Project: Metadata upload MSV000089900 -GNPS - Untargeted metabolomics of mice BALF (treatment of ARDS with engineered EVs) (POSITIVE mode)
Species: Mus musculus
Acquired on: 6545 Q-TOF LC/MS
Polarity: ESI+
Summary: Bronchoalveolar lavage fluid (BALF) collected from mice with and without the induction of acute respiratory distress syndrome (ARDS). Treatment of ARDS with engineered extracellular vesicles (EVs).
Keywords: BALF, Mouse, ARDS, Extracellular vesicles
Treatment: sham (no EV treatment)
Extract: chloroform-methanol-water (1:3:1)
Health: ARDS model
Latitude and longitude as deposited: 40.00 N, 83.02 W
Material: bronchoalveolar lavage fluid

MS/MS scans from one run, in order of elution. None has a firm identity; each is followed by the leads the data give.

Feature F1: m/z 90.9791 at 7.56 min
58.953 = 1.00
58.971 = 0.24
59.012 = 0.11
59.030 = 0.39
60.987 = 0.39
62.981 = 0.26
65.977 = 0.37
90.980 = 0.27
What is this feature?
Likely inorganic or metal-containing ion. Estimated probability 0.80.

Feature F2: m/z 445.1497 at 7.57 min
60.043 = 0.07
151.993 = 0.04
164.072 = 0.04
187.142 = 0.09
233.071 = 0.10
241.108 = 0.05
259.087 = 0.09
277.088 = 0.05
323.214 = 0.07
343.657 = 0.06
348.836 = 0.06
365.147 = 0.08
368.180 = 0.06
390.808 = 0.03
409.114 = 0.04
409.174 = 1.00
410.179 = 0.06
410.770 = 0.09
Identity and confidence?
Losses from the precursor: HCl to 409.174.

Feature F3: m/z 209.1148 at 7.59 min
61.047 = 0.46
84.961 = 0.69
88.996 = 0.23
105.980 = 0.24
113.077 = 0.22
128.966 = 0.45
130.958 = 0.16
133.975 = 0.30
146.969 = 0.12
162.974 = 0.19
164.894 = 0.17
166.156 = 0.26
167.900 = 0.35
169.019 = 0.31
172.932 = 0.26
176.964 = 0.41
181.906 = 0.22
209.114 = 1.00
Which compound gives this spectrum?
Unknown.

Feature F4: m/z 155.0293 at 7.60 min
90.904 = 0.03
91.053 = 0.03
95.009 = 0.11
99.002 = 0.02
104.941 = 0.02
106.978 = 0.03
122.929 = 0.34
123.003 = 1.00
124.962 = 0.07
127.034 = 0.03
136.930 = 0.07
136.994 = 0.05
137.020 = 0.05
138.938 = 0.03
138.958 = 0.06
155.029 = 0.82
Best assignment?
Losses from the precursor: CH4O to 123.003, C2H4O2 to 95.009.

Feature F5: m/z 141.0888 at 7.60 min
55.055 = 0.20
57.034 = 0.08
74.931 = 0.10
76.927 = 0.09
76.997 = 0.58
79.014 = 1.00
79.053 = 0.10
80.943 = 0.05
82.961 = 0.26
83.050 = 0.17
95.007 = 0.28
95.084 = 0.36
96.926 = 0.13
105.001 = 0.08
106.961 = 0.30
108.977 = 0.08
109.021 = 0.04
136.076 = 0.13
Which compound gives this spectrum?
Losses from the precursor: CH2O2 to 95.084.

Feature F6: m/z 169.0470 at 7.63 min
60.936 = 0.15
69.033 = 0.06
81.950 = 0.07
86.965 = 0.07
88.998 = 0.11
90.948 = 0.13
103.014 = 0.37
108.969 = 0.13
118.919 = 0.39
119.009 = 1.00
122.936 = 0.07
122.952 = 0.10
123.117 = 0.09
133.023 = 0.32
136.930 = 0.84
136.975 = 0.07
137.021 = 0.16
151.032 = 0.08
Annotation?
Ion formula probably C6H10NaO4+.

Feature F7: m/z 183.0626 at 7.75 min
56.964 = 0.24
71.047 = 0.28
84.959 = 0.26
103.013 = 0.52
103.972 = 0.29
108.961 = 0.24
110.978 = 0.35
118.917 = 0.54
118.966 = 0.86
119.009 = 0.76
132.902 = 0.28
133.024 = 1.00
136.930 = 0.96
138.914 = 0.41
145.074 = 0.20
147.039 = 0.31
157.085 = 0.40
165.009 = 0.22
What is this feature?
Ion formula probably C7H12NaO4+. A better scan would help confirm this. Much of the strong signal is not assigned to this ion.

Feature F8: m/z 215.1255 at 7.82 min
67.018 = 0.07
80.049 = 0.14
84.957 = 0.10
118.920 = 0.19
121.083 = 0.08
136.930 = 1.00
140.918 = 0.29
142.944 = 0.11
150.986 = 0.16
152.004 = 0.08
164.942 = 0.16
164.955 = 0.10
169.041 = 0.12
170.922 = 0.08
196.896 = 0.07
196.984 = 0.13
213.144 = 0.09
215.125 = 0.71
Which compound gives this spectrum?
Ion formula probably C9H20NaO4+. This ion alone may not settle the call. Much of the strong signal is not assigned to this ion.

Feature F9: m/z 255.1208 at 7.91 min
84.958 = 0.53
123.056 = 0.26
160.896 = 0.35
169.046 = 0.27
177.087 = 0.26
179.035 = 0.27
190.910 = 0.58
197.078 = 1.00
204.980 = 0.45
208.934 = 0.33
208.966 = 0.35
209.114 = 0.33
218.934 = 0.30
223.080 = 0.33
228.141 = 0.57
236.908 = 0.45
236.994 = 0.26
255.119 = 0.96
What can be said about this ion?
Losses from the precursor: CH2O2 to 209.114.

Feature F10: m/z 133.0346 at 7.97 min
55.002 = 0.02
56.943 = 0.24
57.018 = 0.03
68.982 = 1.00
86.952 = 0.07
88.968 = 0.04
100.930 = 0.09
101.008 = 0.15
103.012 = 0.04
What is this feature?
Likely magnesium adduct ion: MgC3H9O4+. Estimated probability 0.74.

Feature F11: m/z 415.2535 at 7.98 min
73.065 = 0.05 "C4H9O+"
87.044 = 0.20 "C4H7O2+"
89.059 = 1.00 "C4H9O2+ (*CCOCCO)"
133.085 = 0.35 "C6H13O3+ (*CCOCCOCCO)"
177.112 = 0.18 "C8H17O4+ (*CCOCCOCCOCCO)"
198.083 = 0.02
302.903 = 0.02
317.388 = 0.04
346.813 = 0.04
346.915 = 0.02
365.796 = 0.02
371.202 = 0.02
Which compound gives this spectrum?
[M+H]+ of C18H38O10, probably Nonaethylene glycol, OCCOCCOCCOCCOCCOCCOCCOCCOCCO. Estimated probability 0.89.
Candidates for C18H38O10 [M+H]+, with the chance of each: Nonaethylene glycol, OCCOCCOCCOCCOCCOCCOCCOCCOCCO, p=0.89; not listed, p=0.11

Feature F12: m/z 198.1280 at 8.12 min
56.965 = 0.06
58.063 = 0.09
70.062 = 0.03
84.960 = 0.03
91.055 = 1.00 "C7H7+"
91.082 = 0.02
116.032 = 0.11
124.954 = 0.02
145.052 = 0.04
149.108 = 0.03
154.919 = 0.06
154.978 = 0.02
166.959 = 0.21
167.971 = 0.05
179.979 = 0.03
180.979 = 0.05
181.099 = 0.06 "C14H13+"
198.126 = 0.04 "precursor"
What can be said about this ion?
Ion formula probably C14H16N+. Estimated probability 0.76.

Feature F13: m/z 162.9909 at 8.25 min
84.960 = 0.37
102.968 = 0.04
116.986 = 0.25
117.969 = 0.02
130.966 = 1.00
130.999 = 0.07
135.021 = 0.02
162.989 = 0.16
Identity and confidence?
Likely inorganic or metal-containing ion. Estimated probability 0.80.

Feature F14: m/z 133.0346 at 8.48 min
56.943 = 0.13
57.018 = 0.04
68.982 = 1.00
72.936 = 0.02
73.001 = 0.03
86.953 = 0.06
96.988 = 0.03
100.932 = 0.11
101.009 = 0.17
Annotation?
Likely magnesium adduct ion: MgC3H9O4+. Estimated probability 0.74.

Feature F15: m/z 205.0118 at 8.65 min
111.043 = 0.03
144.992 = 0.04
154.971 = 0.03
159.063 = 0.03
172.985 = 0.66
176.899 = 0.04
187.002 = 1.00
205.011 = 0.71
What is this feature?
Losses from the precursor: H2O to 187.002, CH4O to 172.985. Ranked ion formulas (unconfirmed): C5H6ClN4O3+, score 0.54. The first would be C5H5ClN4O3 as [M+H]+. If C5H6ClN4O3+: fragments: 187.002 C5H4ClN4O2+, 172.985 C4H2ClN4O2+.

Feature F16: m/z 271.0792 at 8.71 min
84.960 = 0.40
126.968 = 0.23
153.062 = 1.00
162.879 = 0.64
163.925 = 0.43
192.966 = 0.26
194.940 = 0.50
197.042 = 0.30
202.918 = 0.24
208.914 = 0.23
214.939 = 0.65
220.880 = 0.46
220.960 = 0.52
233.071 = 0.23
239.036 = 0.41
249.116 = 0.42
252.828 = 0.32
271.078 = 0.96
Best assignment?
No confident match or formula.

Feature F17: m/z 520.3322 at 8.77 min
84.042 = 0.07
87.044 = 0.11 "C4H7O2+"
89.059 = 0.49 "C4H9O2+ (*CCOCCO)"
124.036 = 0.16
131.069 = 0.06 "C6H11O3+"
133.085 = 1.00 "C6H13O3+ (*CCOCCOCCO)"
155.088 = 0.10
175.097 = 0.06 "C8H15O4+"
177.111 = 0.39 "C8H17O4+ (*CCOCCOCCOCCO)"
221.139 = 0.07 "C10H21O5+ (*CCOCCOCCOCCOCCO)"
229.154 = 0.08
271.079 = 0.08 "C12H15O7+"
283.175 = 0.08 "C12H27O7+ (*OCCOCCOCCOCCOCCOCCO)"
364.114 = 0.07
467.262 = 0.09
483.760 = 0.14
503.302 = 0.15 "C22H47O12+"
520.333 = 0.07 "precursor"
What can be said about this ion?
[M+NH4]+ of C22H46O12, probably undecaethylene glycol, OCCOCCOCCOCCOCCOCCOCCOCCOCCOCCOCCO. Estimated probability 0.83.
Candidates for C22H46O12 [M+NH4]+, with the chance of each: undecaethylene glycol, OCCOCCOCCOCCOCCOCCOCCOCCOCCOCCOCCO, p=0.83; CCOC(O)COCCOCCOCCOCCOCCOCCOCCOCCOCCO, p=0.05; not listed, p=0.12

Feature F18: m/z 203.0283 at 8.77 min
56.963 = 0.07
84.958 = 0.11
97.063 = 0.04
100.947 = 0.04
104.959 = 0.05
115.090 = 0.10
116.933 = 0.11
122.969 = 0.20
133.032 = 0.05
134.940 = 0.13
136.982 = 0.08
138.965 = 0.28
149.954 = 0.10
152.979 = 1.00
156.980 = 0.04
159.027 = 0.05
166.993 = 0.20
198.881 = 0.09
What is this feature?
Likely inorganic or metal-containing ion. A better scan would help confirm this. Estimated probability 0.64.

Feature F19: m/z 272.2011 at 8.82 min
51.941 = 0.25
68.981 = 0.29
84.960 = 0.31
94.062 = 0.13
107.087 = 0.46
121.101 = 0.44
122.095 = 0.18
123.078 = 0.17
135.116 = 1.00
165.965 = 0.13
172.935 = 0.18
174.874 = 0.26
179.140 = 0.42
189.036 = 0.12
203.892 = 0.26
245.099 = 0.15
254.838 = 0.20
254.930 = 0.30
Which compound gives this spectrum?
Ion formula probably C18H26NO+. Much of the strong signal is not assigned to this ion.

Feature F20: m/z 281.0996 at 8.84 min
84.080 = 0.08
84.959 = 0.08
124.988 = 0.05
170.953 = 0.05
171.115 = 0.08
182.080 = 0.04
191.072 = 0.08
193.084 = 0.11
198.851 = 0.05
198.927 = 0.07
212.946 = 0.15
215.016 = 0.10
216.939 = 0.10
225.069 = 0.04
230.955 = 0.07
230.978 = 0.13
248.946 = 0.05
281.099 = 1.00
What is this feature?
No confident match or formula.

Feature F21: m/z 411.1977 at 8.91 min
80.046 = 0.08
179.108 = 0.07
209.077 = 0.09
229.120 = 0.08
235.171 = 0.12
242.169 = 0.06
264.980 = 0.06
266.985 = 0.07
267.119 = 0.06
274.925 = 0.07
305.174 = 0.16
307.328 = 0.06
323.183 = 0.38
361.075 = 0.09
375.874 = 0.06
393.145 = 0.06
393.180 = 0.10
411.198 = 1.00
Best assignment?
Unknown.

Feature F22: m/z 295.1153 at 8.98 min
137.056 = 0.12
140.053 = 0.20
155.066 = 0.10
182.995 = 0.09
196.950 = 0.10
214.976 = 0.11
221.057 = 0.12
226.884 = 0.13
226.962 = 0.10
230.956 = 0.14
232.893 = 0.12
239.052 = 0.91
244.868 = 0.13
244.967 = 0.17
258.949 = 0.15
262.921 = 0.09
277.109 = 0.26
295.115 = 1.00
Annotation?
Ion formula probably C13H20NaO6+. This spectrum alone may not be enough to confirm it.

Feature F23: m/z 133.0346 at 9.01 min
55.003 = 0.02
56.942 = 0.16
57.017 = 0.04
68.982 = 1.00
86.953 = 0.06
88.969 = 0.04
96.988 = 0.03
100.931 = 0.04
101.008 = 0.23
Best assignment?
Likely magnesium adduct ion: MgC3H9O4+. Estimated probability 0.74.

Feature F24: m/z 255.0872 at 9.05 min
139.035 = 0.02
149.019 = 0.02
169.010 = 0.03
190.906 = 0.02
193.049 = 0.48 "C10H9O4+"
193.111 = 0.01
195.066 = 0.03 "C10H11O4+"
217.093 = 0.08
222.931 = 0.11
222.985 = 0.04
223.075 = 0.03
228.961 = 0.01
229.880 = 0.05
236.913 = 0.10
236.947 = 0.02
237.107 = 0.03
237.125 = 0.01
255.085 = 1.00 "precursor"
What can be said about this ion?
Likely formula C12H14O6 ([M+H]+, ion C12H15O6+). A better scan would help confirm this. Estimated probability 0.72.
Candidates for C12H14O6 [M+H]+, with the chance of each: Bis(2-Hydroxyethyl) terephthalate, O=C(OCCO)c1ccc(C(=O)OCCO)cc1, p=0.10; bis(2-hydroxyethyl) benzene-1,2-dicarboxylate, O=C(OCCO)c1ccccc1C(=O)OCCO, p=0.07; bis(methoxymethyl) benzene-1,2-dicarboxylate, COCOC(=O)c1ccccc1C(=O)OCOC, p=0.03; not listed, p=0.80

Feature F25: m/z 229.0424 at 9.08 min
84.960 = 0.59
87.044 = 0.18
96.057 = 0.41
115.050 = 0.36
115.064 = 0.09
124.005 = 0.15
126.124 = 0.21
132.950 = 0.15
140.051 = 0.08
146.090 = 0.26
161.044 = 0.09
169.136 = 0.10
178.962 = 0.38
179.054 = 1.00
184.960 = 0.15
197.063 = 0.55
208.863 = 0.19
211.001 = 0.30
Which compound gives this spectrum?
Unassigned.
